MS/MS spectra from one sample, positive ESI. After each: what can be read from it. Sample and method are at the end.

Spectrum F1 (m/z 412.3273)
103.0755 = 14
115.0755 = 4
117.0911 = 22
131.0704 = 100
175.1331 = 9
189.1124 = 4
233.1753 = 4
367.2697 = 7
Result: C20H46NO7+; most likely C20H42O7 as [M+NH4]+. No structure assigned. A better scan would help confirm this. Confidence 0.82. Eluted at 6.4 min.
Peak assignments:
- 103.0755: C5H11O2+
- 115.0755: C6H11O2+
- 117.0911: C6H13O2+
- 131.0704: C6H11O3+
- 175.1331: C9H19O3+
- 189.1124: C9H17O4+
- 367.2697: C18H39O7+ loss of C2H7N

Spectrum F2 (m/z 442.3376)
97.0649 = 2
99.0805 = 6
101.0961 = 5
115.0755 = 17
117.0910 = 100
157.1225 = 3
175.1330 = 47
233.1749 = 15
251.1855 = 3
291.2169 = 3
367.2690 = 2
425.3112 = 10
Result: [M+NH4]+ of C21H44O8; best candidate, uncertain: PPG (7), CC(O)COC(C)COC(C)COC(C)COC(C)COC(C)COC(C)CO. Confidence 0.67. Eluted at 6.9 min.
Peak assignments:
- 99.0805: C6H11O+
- 101.0961: C6H13O+
- 115.0755: C6H11O2+
- 117.0910: C6H13O2+
- 175.1330: C9H19O3+
- 233.1749: C12H25O4+
- 425.3112: C21H45O8+ loss of NH3
Ranked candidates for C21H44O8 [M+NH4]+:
- PPG (7), CC(O)COC(C)COC(C)COC(C)COC(C)COC(C)COC(C)CO, p=0.67
- CC(O)COCC(C)OCC(C)OCC(C)OCC(C)OCC(C)OCC(C)O, p=0.04
- other, p=0.29

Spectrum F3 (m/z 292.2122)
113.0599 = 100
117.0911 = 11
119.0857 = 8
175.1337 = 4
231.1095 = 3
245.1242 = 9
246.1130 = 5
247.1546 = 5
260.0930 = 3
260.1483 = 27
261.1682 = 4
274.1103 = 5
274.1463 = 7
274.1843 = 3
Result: C14H30NO5+; most likely C14H26O5 as [M+NH4]+. No structure assigned. A better scan would help confirm this. Confidence 0.88. Eluted at 6.0 min.
Peak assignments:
- 113.0599: C6H9O2+
- 117.0911: C6H13O2+
- 119.0857: C9H11+
- 175.1337: C9H19O3+
- 247.1546: C12H23O5+ loss of C2H7N

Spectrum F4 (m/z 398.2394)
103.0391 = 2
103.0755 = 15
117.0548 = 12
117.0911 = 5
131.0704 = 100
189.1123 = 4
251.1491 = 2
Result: C17H36NO9+; most likely C17H32O9 as [M+NH4]+. No structure assigned. Confidence 0.75. Eluted at 6.0 min.
Peak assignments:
- 103.0755: C5H11O2+
- 117.0548: C5H9O3+
- 117.0911: C6H13O2+
- 131.0704: C6H11O3+

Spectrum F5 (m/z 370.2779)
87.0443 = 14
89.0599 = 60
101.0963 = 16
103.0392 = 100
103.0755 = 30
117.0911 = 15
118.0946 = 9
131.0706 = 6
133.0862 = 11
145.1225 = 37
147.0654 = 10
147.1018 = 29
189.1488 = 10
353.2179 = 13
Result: By mass alone: 147.1018 C7H15O3+, 147.0654 C6H11O4+, 145.1225 C8H17O2+, 131.0706 C6H11O3+, 117.0911 C6H13O2+, 103.0755 C5H11O2+, 103.0392 C4H7O3+, 101.0963 C6H13O+, 89.0599 C4H9O2+, 87.0443 C4H7O2+. Eluted at 6.3 min.

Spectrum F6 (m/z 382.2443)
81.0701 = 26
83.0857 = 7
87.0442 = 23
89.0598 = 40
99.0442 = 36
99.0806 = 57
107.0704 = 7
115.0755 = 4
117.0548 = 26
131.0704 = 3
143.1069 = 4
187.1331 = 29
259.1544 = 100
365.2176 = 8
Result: C17H36NO8+; most likely C17H32O8 as [M+NH4]+. No structure assigned. Confidence 0.94. Eluted at 6.0 min.
Peak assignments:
- 81.0701: C6H9+
- 83.0857: C6H11+
- 87.0442: C4H7O2+
- 89.0598: C4H9O2+
- 99.0442: C5H7O2+
- 99.0806: C6H11O+
- 107.0704: C4H11O3+
- 117.0548: C5H9O3+
- 187.1331: C10H19O3+
- 365.2176: C17H33O8+ loss of NH3

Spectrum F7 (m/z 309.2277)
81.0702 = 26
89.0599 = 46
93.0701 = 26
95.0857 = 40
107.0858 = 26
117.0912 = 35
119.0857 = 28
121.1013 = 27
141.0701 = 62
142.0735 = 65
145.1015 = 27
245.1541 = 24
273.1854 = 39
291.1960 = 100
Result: Best ion formula, uncertain: C15H33O6+. Confidence 0.56. Eluted at 6.7 min.
Peak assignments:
- 81.0702: C6H9+
- 89.0599: C4H9O2+
- 93.0701: C7H9+
- 95.0857: C7H11+
- 107.0858: C8H11+
- 117.0912: C6H13O2+
- 119.0857: C9H11+
- 121.1013: C9H13+
- 145.1015: C11H13+

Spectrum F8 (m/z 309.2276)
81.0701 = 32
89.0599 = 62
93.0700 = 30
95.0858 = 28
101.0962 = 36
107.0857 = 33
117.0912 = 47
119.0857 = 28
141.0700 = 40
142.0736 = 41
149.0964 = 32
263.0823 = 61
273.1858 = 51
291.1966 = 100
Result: Best ion formula, uncertain: C15H33O6+. Confidence 0.56. Eluted at 6.5 min.
Peak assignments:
- 81.0701: C6H9+
- 89.0599: C4H9O2+
- 93.0700: C7H9+
- 95.0858: C7H11+
- 101.0962: C6H13O+
- 107.0857: C8H11+
- 117.0912: C6H13O2+
- 119.0857: C9H11+
- 149.0964: C10H13O+

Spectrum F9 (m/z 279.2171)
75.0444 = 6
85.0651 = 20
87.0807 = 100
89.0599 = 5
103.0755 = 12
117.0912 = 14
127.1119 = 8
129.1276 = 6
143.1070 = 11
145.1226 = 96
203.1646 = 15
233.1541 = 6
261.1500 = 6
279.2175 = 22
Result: [M+H]+ of C14H30O5; a weak lead is CCOCC(C)OCC(C)OCC(C)OCC(C)O or something close to it. Confidence 0.50. Eluted at 6.6 min.
Peak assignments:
- 75.0444: C3H7O2+
- 85.0651: C5H9O+
- 87.0807: C5H11O+
- 89.0599: C4H9O2+
- 103.0755: C5H11O2+
- 117.0912: C6H13O2+
- 127.1119: C8H15O+
- 129.1276: C8H17O+
- 143.1070: C8H15O2+
- 145.1226: C8H17O2+
- 203.1646: C11H23O3+ loss of C3H8O2
- 279.2175: C14H31O5+ precursor
Ranked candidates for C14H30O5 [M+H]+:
- CCOCC(C)OCC(C)OCC(C)OCC(C)O, p=0.37
- 2-[2-[2-(2-ethoxypropoxy)propoxy]propoxy]propan-1-ol, CCOC(C)COC(C)COC(C)COC(C)CO, p=0.11
- other, p=0.52

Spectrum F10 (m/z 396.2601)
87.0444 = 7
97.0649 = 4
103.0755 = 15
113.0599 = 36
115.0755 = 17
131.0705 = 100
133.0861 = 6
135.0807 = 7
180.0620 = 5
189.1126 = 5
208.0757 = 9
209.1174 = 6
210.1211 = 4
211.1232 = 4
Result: Best ion formula, uncertain: C18H38NO8+. Confidence 0.65. Eluted at 6.7 min.
Peak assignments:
- 87.0444: C4H7O2+
- 97.0649: C6H9O+
- 103.0755: C5H11O2+
- 113.0599: C6H9O2+
- 115.0755: C6H11O2+
- 131.0705: C6H11O3+
- 135.0807: C9H11O+
- 189.1126: C9H17O4+
- 209.1174: C12H17O3+

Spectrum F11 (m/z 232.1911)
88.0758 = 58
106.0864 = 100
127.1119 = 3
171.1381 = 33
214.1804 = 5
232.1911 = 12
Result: [M+H]+ of C12H25NO3, probably N,N-bis(2-hydroxyethyl)octanamide, CCCCCCCC(=O)N(CCO)CCO. Confidence 0.78. Eluted at 6.4 min.
Peak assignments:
- 88.0758: C4H10NO+
- 106.0864: C4H12NO2+ (piece *N(CCO)CCO)
- 171.1381: C10H19O2+ loss of C2H7NO
- 214.1804: C12H24NO2+ loss of H2O
- 232.1911: C12H26NO3+ precursor
Ranked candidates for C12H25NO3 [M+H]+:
- N,N-bis(2-hydroxyethyl)octanamide, CCCCCCCC(=O)N(CCO)CCO, p=0.78
- other, p=0.22

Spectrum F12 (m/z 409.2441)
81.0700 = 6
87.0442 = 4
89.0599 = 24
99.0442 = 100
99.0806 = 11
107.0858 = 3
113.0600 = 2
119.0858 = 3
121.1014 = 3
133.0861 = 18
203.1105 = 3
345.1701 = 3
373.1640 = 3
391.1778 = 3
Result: C19H37O9+; most likely C19H36O9 as [M+H]+. No structure assigned. Confidence 0.76. Eluted at 6.3 min.
Peak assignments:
- 81.0700: C6H9+
- 87.0442: C4H7O2+
- 89.0599: C4H9O2+
- 99.0442: C5H7O2+
- 99.0806: C6H11O+

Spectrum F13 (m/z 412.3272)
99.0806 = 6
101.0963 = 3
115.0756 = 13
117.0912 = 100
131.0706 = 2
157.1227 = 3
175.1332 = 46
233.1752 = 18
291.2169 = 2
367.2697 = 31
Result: Best ion formula, uncertain: C20H46NO7+. Confidence 0.59. Eluted at 6.3 min.
Peak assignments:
- 99.0806: C6H11O+
- 115.0756: C6H11O2+
- 117.0912: C6H13O2+
- 175.1332: C9H19O3+
- 367.2697: C18H39O7+ loss of C2H7N
Ranked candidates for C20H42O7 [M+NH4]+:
- CCOCC(C)OCC(C)OCC(C)OCC(C)OCC(C)OCC(C)O, p=0.32
- CCOC(C)COC(C)COC(C)COC(C)COC(C)COC(C)CO, p=0.15
- other, p=0.53

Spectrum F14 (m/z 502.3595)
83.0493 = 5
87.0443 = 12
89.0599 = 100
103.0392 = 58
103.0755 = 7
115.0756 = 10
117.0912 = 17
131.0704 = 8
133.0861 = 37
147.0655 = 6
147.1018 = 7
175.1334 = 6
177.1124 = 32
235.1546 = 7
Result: C23H52NO10+; most likely C23H48O10 as [M+NH4]+. No structure assigned. Class: Organooxygen compounds. Confidence 0.87. Eluted at 6.1 min.
Peak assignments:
- 83.0493: C5H7O+
- 87.0443: C4H7O2+
- 89.0599: C4H9O2+
- 103.0392: C4H7O3+
- 103.0755: C5H11O2+
- 115.0756: C6H11O2+
- 117.0912: C6H13O2+
- 131.0704: C6H11O3+
- 147.0655: C6H11O4+
- 147.1018: C7H15O3+
- 175.1334: C9H19O3+
- 177.1124: C8H17O4+
- 235.1546: C11H23O5+
Ranked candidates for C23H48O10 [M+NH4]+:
- CC(CO)OCC(C)OCC(C)OCC(C)OCC(C)OCCOCCOCCOCCO (in silico), p=0.09
- CC(O)COC(C)COC(C)COC(C)COC(C)COCCOCCOCCOCCO (in silico), p=0.08
- other, p=0.83

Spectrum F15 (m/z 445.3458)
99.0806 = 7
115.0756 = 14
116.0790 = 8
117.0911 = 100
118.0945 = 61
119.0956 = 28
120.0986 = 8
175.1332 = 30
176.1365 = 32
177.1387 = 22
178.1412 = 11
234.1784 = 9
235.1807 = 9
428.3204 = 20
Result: Precursor loses NH3 to 428.3204. By mass alone: 117.0911 C6H13O2+, 115.0756 C6H11O2+, 99.0806 C6H11O+. Eluted at 7.0 min.

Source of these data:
Source given for the study: environmental samples
Acquired on: Q Exactive
Material: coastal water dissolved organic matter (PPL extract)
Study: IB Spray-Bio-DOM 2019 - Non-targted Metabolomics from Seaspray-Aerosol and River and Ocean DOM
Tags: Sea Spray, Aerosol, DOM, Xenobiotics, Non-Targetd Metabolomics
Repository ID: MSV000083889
